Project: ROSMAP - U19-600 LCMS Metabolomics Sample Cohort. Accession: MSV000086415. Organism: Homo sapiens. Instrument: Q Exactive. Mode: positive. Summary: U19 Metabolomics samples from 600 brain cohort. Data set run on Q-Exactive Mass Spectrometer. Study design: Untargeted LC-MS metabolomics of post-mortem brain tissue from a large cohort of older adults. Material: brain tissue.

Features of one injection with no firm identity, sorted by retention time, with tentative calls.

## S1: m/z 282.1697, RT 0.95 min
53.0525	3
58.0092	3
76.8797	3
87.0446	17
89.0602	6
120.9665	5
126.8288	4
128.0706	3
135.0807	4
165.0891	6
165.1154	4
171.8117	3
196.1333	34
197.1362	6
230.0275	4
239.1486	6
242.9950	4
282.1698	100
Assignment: Peaks explained: 196.1333 C11H18NO2+, 87.0446 C4H7O2+. Best ion formula, uncertain: C15H24NO4+.

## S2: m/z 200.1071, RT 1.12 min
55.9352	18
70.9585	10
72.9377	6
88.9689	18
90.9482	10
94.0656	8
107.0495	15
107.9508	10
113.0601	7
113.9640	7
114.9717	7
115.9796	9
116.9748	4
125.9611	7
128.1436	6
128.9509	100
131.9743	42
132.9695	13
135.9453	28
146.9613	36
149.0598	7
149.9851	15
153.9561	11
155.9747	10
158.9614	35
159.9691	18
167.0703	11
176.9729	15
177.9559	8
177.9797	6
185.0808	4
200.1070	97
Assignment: Reads as inorganic or metal-containing ion.

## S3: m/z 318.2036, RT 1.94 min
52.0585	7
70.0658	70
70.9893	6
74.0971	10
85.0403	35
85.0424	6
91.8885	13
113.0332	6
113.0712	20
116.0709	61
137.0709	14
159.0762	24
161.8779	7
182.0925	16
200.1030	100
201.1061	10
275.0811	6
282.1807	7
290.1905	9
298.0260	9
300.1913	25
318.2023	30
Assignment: Best ion formula, uncertain: C14H28N3O5+.

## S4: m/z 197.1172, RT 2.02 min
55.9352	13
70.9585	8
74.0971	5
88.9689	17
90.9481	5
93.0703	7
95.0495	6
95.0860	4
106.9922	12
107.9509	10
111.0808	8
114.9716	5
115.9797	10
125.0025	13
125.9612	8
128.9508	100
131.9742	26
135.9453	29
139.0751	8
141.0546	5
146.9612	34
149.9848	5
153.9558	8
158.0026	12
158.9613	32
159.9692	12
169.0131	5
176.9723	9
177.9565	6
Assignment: Best ion formula, uncertain: C11H17O3+. A better scan would help confirm this. Some main peaks are unassigned, so the spectrum may be mixed.

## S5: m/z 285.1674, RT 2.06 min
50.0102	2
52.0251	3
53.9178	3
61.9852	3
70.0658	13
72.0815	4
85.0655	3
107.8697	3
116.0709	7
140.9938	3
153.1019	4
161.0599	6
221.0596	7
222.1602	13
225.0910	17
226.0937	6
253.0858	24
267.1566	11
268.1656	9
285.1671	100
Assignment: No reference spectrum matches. No formula scored well. Precursor loses H2O to 267.1566.

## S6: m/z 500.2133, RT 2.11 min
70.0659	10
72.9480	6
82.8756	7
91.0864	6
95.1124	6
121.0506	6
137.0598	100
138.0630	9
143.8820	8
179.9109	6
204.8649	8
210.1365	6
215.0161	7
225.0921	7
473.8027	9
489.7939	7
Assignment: C23H34NO11+; most likely C23H30O11 as [M+NH4]+. No structure assigned. A better scan would help confirm this.
Candidates for C23H30O11 [M+NH4]+, with the chance of each: 10% Hovetrichoside A, COc1cc(C(CO)C(OC2OC(CO)C(O)C(O)C2O)c2ccc(O)c(OC)c2)ccc1O; 10% COc1cc(C(CO)C(O)c2ccc(OC3OC(CO)C(O)C(O)C3O)c(OC)c2)ccc1O; 80% not listed

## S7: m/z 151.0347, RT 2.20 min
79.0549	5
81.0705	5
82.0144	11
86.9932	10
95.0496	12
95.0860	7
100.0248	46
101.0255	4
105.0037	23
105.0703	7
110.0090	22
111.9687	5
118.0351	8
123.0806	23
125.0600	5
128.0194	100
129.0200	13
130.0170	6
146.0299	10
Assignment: Likely magnesium adduct ion: MgC5H7N2O2+.

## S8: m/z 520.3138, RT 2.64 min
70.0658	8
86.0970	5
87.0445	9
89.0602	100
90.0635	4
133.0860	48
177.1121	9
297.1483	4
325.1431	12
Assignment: C26H42N5O6+; most likely C26H41N5O6 as [M+H]+. No structure assigned. A better scan would help confirm this.
